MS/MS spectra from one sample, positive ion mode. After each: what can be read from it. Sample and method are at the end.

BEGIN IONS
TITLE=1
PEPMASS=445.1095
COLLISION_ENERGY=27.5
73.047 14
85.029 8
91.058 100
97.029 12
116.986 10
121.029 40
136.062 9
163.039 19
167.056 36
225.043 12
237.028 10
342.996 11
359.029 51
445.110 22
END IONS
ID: Fragments with one fitting formula: 136.062 C5H6N5+, 97.029 C5H5O2+, 85.029 C4H5O2+. No formula scored well. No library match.

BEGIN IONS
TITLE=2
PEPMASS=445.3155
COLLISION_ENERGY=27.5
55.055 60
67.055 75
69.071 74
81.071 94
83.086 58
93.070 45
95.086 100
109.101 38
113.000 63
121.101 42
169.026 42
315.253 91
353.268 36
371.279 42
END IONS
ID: Ion formula probably C24H45O7+. Estimated probability 0.61.
Annotated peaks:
- 55.055 C4H7+
- 67.055 C5H7+
- 69.071 C5H9+
- 81.071 C6H9+
- 83.086 C6H11+
- 93.070 C7H9+
- 95.086 C7H11+
- 109.101 C8H13+
- 121.101 C9H13+
- 315.253 C18H35O4+
- 353.268 C21H37O4+
- 371.279 C21H39O5+

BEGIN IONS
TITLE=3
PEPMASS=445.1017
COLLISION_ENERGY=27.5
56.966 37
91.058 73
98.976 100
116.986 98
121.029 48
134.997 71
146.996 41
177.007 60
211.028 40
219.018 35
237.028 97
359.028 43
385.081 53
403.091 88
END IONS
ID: Likely calcium adduct ion: CaC17H25O11+. Estimated probability 0.53.

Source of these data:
Species named by the depositors: Morus alba
MS platform: Q Exactive
Project: Reference metabolome of Morus alba, several tissues, redundant spectra removed
